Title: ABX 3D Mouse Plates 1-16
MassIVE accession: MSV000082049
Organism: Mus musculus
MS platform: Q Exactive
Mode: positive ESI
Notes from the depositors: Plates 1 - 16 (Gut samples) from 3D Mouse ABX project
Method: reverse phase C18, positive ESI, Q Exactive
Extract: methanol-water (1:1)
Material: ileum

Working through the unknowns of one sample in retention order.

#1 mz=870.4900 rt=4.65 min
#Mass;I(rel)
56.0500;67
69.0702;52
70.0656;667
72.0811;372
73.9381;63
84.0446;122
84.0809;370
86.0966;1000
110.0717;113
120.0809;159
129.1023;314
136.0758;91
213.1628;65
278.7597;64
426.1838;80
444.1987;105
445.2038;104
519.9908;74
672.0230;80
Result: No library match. No confident formula. By mass alone: 120.0809 C8H10N+, 86.0966 C5H12N+, 84.0809 C5H10N+, 84.0446 C4H6NO+, 72.0811 C4H10N+, 70.0656 C4H8N+, 69.0702 C5H9+, 56.0500 C3H6N+. Often a marker: 120.0809 (phenylalanine immonium), 86.0966 (leucine or isoleucine immonium), 84.0809 (lysine or pipecolate immonium); isomers are possible.

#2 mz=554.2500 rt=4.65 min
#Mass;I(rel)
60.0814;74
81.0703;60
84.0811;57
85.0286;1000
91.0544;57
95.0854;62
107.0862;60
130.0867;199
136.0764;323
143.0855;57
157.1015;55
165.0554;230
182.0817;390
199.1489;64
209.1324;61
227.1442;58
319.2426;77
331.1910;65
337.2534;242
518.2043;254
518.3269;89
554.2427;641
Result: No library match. No confident formula. By mass alone: 157.1015 C12H13+, 143.0855 C11H11+, 136.0764 C8H10NO+, 130.0867 C6H12NO2+, 107.0862 C8H11+, 95.0854 C7H11+, 91.0544 C7H7+, 85.0286 C4H5O2+, 84.0811 C5H10N+, 81.0703 C6H9+, 60.0814 C3H10N+. Often a marker: 136.0764 (tyrosine immonium), 85.0286 (the acylcarnitine marker); isomers are possible.

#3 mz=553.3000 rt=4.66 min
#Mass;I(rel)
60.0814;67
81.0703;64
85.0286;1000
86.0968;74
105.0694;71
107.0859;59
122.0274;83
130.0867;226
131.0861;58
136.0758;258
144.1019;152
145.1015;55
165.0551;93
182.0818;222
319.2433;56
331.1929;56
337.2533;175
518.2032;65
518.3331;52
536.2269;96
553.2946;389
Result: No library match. No confident formula. By mass alone: 145.1015 C11H13+, 131.0861 C10H11+, 130.0867 C6H12NO2+, 107.0859 C8H11+, 105.0694 C8H9+, 86.0968 C5H12N+, 85.0286 C4H5O2+, 81.0703 C6H9+, 60.0814 C3H10N+. Often a marker: 85.0286 (the acylcarnitine marker); isomers are possible.

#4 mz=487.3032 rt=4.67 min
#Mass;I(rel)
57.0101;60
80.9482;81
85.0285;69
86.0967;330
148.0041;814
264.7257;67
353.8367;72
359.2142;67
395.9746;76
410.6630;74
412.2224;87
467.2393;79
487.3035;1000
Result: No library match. No confident formula. By mass alone: 86.0967 C5H12N+, 85.0285 C4H5O2+. Often a marker: 86.0967 (leucine or isoleucine immonium); isomers are possible.

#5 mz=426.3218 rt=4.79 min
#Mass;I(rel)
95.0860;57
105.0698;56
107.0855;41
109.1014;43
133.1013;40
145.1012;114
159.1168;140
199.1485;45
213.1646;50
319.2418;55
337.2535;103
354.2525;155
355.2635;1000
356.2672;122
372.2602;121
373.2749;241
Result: [M+NH4]+ of C24H40O5; best candidate, uncertain: Muricholic acid, CC(CCC(=O)O)C1CCC2C3C(O)C(O)C4CC(O)CCC4(C)C3CCC12C. Class: Steroids and steroid derivatives. Estimated probability 0.69.
Chance of each structure for C24H40O5 [M+NH4]+: Muricholic acid, CC(CCC(=O)O)C1CCC2C3C(O)C(O)C4CC(O)CCC4(C)C3CCC12C (0.69); CC(CCC(=O)O)C1CCC2C3C(O)CC4CC(O)CCC4(C)C3C(O)CC12C (0.05); none of these (0.26)
Assigned peaks: 95.0860 C7H11+; 105.0698 C8H9+; 107.0855 C8H11+; 109.1014 C8H13+; 133.1013 C10H13+; 145.1012 C11H13+; 159.1168 C12H15+; 199.1485 C15H19+; 213.1646 C16H21+; 337.2535 C24H33O+ (H11NO4 lost); 355.2635 C24H35O2+ (H9NO3 lost); 373.2749 C24H37O3+ (2 H2O + NH3 lost)

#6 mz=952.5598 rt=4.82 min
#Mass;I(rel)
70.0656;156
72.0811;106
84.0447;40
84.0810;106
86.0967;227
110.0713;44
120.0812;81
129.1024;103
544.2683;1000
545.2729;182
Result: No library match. No confident formula. By mass alone: 129.1024 C6H13N2O+, 120.0812 C8H10N+, 86.0967 C5H12N+, 84.0810 C5H10N+, 72.0811 C4H10N+, 70.0656 C4H8N+. Often a marker: 86.0967 (leucine or isoleucine immonium), 70.0656 (proline immonium); isomers are possible.

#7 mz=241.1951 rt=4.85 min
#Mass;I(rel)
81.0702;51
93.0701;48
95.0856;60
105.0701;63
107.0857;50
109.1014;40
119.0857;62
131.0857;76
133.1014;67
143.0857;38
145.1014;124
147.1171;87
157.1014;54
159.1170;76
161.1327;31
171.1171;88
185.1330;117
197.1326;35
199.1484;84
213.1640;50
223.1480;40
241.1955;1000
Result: Likely formula C18H28O2 ([M+H-2H2O]+, ion C18H25+). Estimated probability 0.81.
Chance of each structure: 19 norandrosterone, CC12CCC3C4CCC(O)CC4CCC3C1CCC2=O as [M+H-2H2O]+ (0.26); CC1=C2CCC3C4=C(CCC3C2CC1)CC(O)CC4 as [M+H-H2O]+ (0.08); CC12CCC3C4=C(CCCC4)CCC3C1CCC2=O as [M+H-H2O]+ (0.03); none of these (0.63)
Assigned peaks: 81.0702 C6H9+ (C12H16 lost); 93.0701 C7H9+ (C11H16 lost); 95.0856 C7H11+ (C11H14 lost); 105.0701 C8H9+ (C10H16 lost); 107.0857 C8H11+ (C10H14 lost); 109.1014 C8H13+ (C10H12 lost); 119.0857 C9H11+ (C9H14 lost); 131.0857 C10H11+ (C8H14 lost); 133.1014 C10H13+ (C8H12 lost); 143.0857 C11H11+ (C7H14 lost); 145.1014 C11H13+ (C7H12 lost); 147.1171 C11H15+ (C7H10 lost); 157.1014 C12H13+ (C6H12 lost); 159.1170 C12H15+ (C6H10 lost); 161.1327 C12H17+ (C6H8 lost); 171.1171 C13H15+ (C5H10 lost); 185.1330 C14H17+ (C4H8 lost); 197.1326 C15H17+ (C3H8 lost); 199.1484 C15H19+ (C3H6 lost); 213.1640 C16H21+ (C2H4 lost); 241.1955 precursor

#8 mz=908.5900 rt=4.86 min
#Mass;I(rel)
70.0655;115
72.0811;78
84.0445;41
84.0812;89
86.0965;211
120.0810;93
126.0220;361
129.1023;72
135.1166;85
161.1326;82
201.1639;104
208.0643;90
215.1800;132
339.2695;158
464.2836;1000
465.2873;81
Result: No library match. No confident formula. By mass alone: 161.1326 C12H17+, 135.1166 C10H15+, 120.0810 C8H10N+, 86.0965 C5H12N+, 84.0812 C5H10N+, 72.0811 C4H10N+, 70.0655 C4H8N+. Often a marker: 86.0965 (leucine or isoleucine immonium); isomers are possible.

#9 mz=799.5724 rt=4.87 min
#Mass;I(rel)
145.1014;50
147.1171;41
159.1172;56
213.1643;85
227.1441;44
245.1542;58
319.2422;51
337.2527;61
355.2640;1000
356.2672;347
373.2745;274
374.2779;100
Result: Best ion formula, uncertain: C48H79O9+. This ion alone may not settle the call. Estimated probability 0.86.
Assigned peaks: 145.1014 C11H13+; 147.1171 C11H15+; 159.1172 C12H15+; 213.1643 C16H21+; 227.1441 C16H19O+; 245.1542 C16H21O2+; 319.2422 C24H31+; 337.2527 C24H33O+; 355.2640 C24H35O2+; 373.2745 C24H37O3+

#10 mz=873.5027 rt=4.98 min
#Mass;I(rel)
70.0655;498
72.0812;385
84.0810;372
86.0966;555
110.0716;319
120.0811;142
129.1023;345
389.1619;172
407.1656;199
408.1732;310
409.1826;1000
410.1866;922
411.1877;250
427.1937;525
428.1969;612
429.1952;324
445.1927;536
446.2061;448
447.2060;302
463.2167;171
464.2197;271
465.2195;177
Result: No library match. No confident formula. By mass alone: 120.0811 C8H10N+, 110.0716 C5H8N3+, 86.0966 C5H12N+, 84.0810 C5H10N+, 72.0812 C4H10N+, 70.0655 C4H8N+. Often a marker: 110.0716 (histidine immonium), 86.0966 (leucine or isoleucine immonium), 84.0810 (lysine or pipecolate immonium); isomers are possible.

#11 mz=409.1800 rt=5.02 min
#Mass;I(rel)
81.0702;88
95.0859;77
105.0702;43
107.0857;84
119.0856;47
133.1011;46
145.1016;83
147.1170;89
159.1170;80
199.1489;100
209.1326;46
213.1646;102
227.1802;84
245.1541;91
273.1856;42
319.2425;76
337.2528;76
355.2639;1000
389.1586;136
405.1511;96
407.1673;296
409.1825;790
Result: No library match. No confident formula. By mass alone: 159.1170 C12H15+, 147.1170 C11H15+, 145.1016 C11H13+, 107.0857 C8H11+, 95.0859 C7H11+, 81.0702 C6H9+.

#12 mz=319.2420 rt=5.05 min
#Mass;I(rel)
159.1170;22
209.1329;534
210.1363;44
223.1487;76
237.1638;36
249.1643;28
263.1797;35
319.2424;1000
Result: Best ion formula, uncertain: C24H31+. A better scan would help confirm this. Estimated probability 0.74.
Assigned peaks: 159.1170 C12H15+ (C12H16 lost); 209.1329 C16H17+ (C8H14 lost); 223.1487 C17H19+ (C7H12 lost); 237.1638 C18H21+ (C6H10 lost); 249.1643 C19H21+ (C5H10 lost); 263.1797 C20H23+ (C4H8 lost); 319.2424 precursor

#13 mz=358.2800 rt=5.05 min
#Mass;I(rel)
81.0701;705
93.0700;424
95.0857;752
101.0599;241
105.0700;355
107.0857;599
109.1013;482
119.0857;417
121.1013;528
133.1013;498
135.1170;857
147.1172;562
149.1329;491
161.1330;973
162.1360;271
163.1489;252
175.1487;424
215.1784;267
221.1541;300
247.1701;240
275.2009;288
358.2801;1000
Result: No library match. No confident formula. By mass alone: 149.1329 C11H17+, 147.1172 C11H15+, 135.1170 C10H15+, 133.1013 C10H13+, 121.1013 C9H13+, 119.0857 C9H11+, 109.1013 C8H13+, 107.0857 C8H11+, 105.0700 C8H9+, 101.0599 C5H9O2+, 95.0857 C7H11+, 93.0700 C7H9+, 81.0701 C6H9+.

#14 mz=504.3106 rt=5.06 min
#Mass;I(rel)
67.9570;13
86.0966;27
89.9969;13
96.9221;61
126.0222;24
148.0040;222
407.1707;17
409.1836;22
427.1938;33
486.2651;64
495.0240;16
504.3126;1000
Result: Likely formula C27H47NO4S ([M+Na]+, ion C27H47NNaO4S+). Class: Steroids and steroid derivatives. This ion alone may not settle the call. Estimated probability 0.85.
Assigned peaks: 86.0966 C5H12N+; 126.0222 C2H8NO3S+; 504.3126 precursor

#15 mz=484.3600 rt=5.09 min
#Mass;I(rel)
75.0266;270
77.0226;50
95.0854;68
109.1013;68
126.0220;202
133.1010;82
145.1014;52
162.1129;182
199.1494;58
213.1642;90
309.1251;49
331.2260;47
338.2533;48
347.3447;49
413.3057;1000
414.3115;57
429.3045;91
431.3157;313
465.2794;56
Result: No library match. No confident formula. By mass alone: 162.1129 C7H16NO3+, 145.1014 C11H13+, 133.1010 C10H13+, 109.1013 C8H13+, 95.0854 C7H11+.
